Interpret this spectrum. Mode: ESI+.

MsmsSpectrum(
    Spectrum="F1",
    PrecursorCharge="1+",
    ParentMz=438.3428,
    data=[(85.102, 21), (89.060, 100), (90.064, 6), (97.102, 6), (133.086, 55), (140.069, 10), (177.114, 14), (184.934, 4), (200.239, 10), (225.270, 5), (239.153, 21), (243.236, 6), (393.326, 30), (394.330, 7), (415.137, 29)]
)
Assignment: Tentative composition C22H48NO7+. The call may need more than this one scan. Confidence 0.60. RT = 451 s.
Fragment ions: 393.326 = C21H45O6+ loss of CH3NO; 200.239 = C13H30N+; 177.114 = C8H17O4+; 133.086 = C6H13O3+; 97.102 = C7H13+; 89.060 = C4H9O2+; 85.102 = C6H13+

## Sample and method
MS platform: Q Exactive
Preparation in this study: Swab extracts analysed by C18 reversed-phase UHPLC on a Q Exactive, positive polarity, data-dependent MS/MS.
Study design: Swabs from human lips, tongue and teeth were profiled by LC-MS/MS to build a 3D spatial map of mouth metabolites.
Run type: standard
Method: C18 RP-UHPLC, Q Exactive, positive mode
Dataset: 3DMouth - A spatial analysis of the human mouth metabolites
